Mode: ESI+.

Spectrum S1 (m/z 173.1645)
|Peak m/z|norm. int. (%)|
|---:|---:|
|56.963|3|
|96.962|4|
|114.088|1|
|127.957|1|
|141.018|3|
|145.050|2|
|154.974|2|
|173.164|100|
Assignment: Best ion formula, uncertain: C9H21N2O+. A better scan would help confirm this. Retention time: 13.5 min.

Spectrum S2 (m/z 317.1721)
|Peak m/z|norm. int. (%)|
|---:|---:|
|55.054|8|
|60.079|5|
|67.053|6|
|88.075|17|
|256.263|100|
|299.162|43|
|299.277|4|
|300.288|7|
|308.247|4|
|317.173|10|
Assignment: Best ion formula, uncertain: C17H26NaO4+. This ion alone may not settle the call. Some main peaks are unassigned, so the spectrum may be mixed. Retention time: 13.9 min.

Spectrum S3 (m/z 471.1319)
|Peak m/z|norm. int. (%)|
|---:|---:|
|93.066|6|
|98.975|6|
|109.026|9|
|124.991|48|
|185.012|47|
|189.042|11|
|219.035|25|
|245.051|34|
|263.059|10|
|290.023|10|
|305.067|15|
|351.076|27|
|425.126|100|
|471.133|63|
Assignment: Losses from the precursor: CH2O2 to 425.126. Retention time: 13.4 min.

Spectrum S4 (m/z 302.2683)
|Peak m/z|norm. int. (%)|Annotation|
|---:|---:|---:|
|74.058|4||
|88.075|23|C4H10NO+|
|119.086|3|C9H11+ loss of C8H25NO3|
|242.248|74|C15H32NO+ loss of C2H4O2|
|249.184|4||
|264.126|3||
|267.189|6||
|284.259|6|C17H34NO2+ loss of H2O|
|302.269|100|C17H36NO3+ precursor|
Assignment: Ion C17H36NO3+, likely [M+H]+ of C17H35NO3; structure open. A better scan would help confirm this. Estimated probability 0.80. Retention time: 14.0 min.

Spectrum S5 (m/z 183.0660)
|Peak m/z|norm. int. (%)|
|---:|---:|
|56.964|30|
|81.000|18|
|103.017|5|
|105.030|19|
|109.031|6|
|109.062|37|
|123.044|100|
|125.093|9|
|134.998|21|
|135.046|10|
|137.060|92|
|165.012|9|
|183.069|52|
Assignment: Losses from the precursor: CH2O2 to 137.060, C2H4O2 to 123.044. Retention time: 13.9 min.

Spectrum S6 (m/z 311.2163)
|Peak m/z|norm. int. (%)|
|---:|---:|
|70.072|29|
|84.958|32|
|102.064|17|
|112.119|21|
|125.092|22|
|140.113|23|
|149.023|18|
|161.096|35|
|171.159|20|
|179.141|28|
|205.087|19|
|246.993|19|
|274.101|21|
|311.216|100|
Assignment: Unassigned. Retention time: 14.1 min.

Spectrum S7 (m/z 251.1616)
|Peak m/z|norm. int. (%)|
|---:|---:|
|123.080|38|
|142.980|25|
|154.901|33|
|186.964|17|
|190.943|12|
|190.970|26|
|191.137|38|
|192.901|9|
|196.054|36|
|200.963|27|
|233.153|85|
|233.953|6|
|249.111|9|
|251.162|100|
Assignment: Best ion formula, uncertain: C15H23O3+. The call may need more than this one scan. Retention time: 14.1 min.

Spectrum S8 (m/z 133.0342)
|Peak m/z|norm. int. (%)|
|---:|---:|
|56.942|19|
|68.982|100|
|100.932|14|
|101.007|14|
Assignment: Reads as magnesium adduct ion (MgC3H9O4+). Estimated probability 0.74. Retention time: 14.0 min.

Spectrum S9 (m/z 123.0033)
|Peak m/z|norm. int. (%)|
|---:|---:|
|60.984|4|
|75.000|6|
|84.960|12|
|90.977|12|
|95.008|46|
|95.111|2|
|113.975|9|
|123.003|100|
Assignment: Reads as inorganic or metal-containing ion. A better scan would help confirm this. Estimated probability 0.74. Retention time: 13.5 min.

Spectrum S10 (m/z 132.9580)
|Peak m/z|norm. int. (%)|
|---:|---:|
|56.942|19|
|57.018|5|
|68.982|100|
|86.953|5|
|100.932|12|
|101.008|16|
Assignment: Reads as inorganic or metal-containing ion. Estimated probability 0.80. Retention time: 14.0 min.

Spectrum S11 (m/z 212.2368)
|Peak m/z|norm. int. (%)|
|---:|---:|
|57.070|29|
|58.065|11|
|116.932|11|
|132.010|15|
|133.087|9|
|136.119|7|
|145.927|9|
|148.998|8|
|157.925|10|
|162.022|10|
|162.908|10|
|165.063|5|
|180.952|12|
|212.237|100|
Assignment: Best ion formula, uncertain: C14H30N+. Retention time: 14.0 min.

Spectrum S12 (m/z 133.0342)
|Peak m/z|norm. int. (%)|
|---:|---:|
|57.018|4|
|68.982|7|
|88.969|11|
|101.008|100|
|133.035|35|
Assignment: Reads as magnesium adduct ion (MgC3H9O4+). A better scan would help confirm this. Estimated probability 0.72. Retention time: 13.5 min.

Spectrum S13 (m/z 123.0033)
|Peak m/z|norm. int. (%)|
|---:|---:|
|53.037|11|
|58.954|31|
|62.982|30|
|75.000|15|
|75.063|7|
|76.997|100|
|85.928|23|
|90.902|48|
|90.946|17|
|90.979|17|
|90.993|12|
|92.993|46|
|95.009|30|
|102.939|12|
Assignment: Reads as inorganic or metal-containing ion. A better scan would help confirm this. Estimated probability 0.77. Retention time: 14.0 min.

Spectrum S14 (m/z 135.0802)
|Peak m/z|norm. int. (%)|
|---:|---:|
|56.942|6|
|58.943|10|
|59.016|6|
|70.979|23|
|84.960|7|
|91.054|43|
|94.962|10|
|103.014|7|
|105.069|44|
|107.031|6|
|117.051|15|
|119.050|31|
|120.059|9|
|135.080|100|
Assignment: Ion C9H11O+, likely [M+H]+ of C9H10O; structure open. Retention time: 13.4 min.

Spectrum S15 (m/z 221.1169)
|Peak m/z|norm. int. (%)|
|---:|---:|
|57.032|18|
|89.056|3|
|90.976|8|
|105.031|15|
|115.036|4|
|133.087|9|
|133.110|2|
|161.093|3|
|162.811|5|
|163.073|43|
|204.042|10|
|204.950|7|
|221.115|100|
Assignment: Best ion formula, uncertain: C13H17O3+. Retention time: 14.1 min.

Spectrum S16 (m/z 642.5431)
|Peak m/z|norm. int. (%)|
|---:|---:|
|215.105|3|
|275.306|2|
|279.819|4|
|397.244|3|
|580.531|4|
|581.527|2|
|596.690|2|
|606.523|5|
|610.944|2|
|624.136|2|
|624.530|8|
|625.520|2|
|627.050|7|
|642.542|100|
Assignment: Losses from the precursor: H2O to 624.530, 2 H2O to 606.523. Retention time: 13.7 min.

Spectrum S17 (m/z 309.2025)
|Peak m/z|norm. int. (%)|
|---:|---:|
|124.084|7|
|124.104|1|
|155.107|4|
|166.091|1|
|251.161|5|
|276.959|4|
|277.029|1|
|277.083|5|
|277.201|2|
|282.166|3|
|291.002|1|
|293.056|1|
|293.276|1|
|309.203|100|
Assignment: Possibly a dimer of the ion at 155.107. Retention time: 13.6 min.

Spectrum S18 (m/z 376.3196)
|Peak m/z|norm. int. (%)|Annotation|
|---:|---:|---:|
|57.070|9|C4H9+|
|83.010|9||
|109.102|10|C8H13+|
|113.021|13||
|125.063|8||
|190.128|10||
|256.261|53|C16H34NO+ loss of C8H8O|
|267.108|8||
|279.107|8||
|282.256|10||
|326.289|12||
|344.296|41|C23H38NO+ loss of CH4O|
|345.295|8||
|376.322|100|C24H42NO2+ precursor|
Assignment: Best ion formula, uncertain: C24H42NO2+. Estimated probability 0.69. Retention time: 13.8 min.
Possible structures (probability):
- 1-Phenyloctadecane-1,3-dione, CCCCCCCCCCCCCCCC(=O)CC(=O)c1ccccc1 as [M+NH4]+: 30%
- methyl 4-(hexadecylamino)benzoate, CCCCCCCCCCCCCCCCNc1ccc(C(=O)OC)cc1 as [M+H]+: 24%
- something else: 46%

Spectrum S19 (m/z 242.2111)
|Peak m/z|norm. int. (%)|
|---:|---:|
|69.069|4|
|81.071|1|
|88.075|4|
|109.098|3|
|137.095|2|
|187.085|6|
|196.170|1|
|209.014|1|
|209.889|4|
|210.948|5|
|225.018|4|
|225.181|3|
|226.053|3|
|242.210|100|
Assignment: Best ion formula, uncertain: C14H28NO2+. Retention time: 14.1 min.

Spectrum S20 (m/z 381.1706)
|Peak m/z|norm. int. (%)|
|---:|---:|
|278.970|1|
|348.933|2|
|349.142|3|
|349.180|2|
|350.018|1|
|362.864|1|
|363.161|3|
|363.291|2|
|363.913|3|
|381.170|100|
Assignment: Losses from the precursor: H2O to 363.161, CH4O to 349.142. Retention time: 13.6 min.

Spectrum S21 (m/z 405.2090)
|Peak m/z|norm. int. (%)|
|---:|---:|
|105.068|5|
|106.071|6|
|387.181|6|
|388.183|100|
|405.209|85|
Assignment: Best ion formula, uncertain: C22H30NO6+. What was isolated is the M+1 isotope of that ion. Retention time: 13.3 min.

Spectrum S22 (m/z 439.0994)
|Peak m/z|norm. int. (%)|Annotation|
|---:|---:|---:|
|97.023|9||
|133.086|30|C6H13O3+|
|133.097|15||
|153.052|31|C6H10NaO3+|
|188.913|9||
|207.064|35|C11H11O4+|
|227.085|34|C18H11+|
|237.073|9||
|273.034|17|C12H10NaO6+ loss of C9H10O3|
|283.161|19||
|322.268|10||
|336.855|14||
|348.135|9||
|439.098|100|C21H20NaO9+ precursor|
Assignment: Best ion formula, uncertain: C21H20NaO9+. Estimated probability 0.61. Retention time: 13.8 min.

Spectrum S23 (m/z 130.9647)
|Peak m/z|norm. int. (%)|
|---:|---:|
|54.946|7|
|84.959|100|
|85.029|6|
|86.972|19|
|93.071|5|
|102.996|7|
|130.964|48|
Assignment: Reads as inorganic or metal-containing ion. A better scan would help confirm this. Estimated probability 0.76. Retention time: 13.5 min.

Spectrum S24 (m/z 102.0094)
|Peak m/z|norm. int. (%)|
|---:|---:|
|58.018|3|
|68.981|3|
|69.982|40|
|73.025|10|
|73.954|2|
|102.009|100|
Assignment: Reads as inorganic or metal-containing ion. A better scan would help confirm this. Estimated probability 0.71. Retention time: 13.4 min.

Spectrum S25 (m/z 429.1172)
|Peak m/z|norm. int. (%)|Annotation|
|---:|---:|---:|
|60.078|4||
|89.057|5||
|99.113|3||
|103.021|3||
|149.023|3|C8H5O3+|
|193.051|4||
|256.161|3||
|341.066|11|C18H13O7+ loss of C4H8O2|
|369.382|3||
|385.089|36|C20H17O8+ loss of C2H4O|
|386.090|4||
|391.265|5||
|423.036|3||
|429.116|100|C22H21O9+ precursor|
Assignment: [M+H]+ of C22H20O9; a weak lead is O=C1OCCOCCOC(=O)c2ccc(cc2)C(=O)OCCOC(=O)c2ccc1cc2 or something close to it. A better scan would help confirm this. Estimated probability 0.50. Retention time: 13.9 min.
Possible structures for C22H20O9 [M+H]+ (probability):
- O=C1OCCOCCOC(=O)c2ccc(cc2)C(=O)OCCOC(=O)c2ccc1cc2: 29%
- O=C1OCCOCCOC(=O)c2cccc(c2)C(=O)OCCOC(=O)c2cccc1c2: 13%
- O=C1OCCOCCOC(=O)c2ccccc2C(=O)OCCOC(=O)c2ccccc21: 3%
- something else: 55%

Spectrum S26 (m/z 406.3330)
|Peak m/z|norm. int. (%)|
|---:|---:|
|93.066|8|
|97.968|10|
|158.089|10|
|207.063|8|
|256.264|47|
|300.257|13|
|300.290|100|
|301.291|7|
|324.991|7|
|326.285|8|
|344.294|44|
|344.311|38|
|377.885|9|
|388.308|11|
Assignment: Tentative formulas, best first: C25H44NO3+ 0.31. Retention time: 13.8 min.

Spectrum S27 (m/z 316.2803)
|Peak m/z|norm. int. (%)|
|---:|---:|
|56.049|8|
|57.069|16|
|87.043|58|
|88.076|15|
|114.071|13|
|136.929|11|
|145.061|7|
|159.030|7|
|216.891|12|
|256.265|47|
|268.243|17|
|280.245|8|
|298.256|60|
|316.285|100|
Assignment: No confident match or formula. Retention time: 14.0 min.

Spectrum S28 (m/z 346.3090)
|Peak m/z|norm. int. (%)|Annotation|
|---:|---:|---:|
|58.065|20|C3H8N+|
|105.068|4|C8H9+|
|133.064|19|C9H9O+|
|149.057|2||
|212.237|19|C14H30N+ loss of C9H10O|
|213.239|1||
|247.203|1|C17H27O+ loss of C6H13N|
|268.914|1||
|270.954|1||
|282.955|1||
|300.269|2|C21H34N+ loss of C2H6O|
|328.319|1||
|338.180|1||
|346.309|100|C23H40NO+ precursor|
Assignment: Ion C23H40NO+, likely [M]+ of C23H40NO; structure open. Likely class: Benzene and substituted derivatives. Estimated probability 0.84. Retention time: 14.1 min.
Possible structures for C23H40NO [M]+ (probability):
- CCCCCCCCCCCC[N+](C)(C)Cc1ccc(C(C)=O)cc1 (in silico): 20%
- dodecyl-dimethyl-[(2R)-1-oxo-1-phenylpropan-2-yl]azanium, CCCCCCCCCCCC[N+](C)(C)C(C)C(=O)c1ccccc1: 3%
- something else: 77%

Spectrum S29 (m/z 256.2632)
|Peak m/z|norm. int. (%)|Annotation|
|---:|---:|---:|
|57.056|1||
|57.070|5|C4H9+ loss of C12H25NO|
|71.083|2||
|88.075|11|C4H10NO+ loss of C12H24|
|102.091|19|C5H12NO+ loss of C11H22|
|149.134|4||
|182.158|1||
|256.263|100|C16H34NO+ precursor|
Assignment: [M+H]+ of C16H33NO; a weak lead is 4-Dodecylmorpholine, CCCCCCCCCCCCN1CCOCC1 or something close to it. Likely class: Organonitrogen compounds. Estimated probability 0.56. Retention time: 13.7 min.
Possible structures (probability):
- 4-Dodecylmorpholine, CCCCCCCCCCCCN1CCOCC1 as [M+H]+: 56%
- Lauryldiethanolamine, CCCCCCCCCCCCN(CCO)CCO as [M+H-H2O]+: 13%
- something else: 31%

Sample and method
Organism: Mus musculus
Acquired on: 6545 Q-TOF LC/MS
Preparation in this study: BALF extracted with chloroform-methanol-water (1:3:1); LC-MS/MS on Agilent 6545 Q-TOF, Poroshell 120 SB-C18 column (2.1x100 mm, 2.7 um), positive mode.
Treatment: LPS ARDS plus IL10 engineered EVs
Health: ARDS model
Material: bronchoalveolar lavage fluid
Extract: chloroform-methanol-water (1:3:1)
Latitude and longitude as deposited: 40.00 N, 83.02 W
Data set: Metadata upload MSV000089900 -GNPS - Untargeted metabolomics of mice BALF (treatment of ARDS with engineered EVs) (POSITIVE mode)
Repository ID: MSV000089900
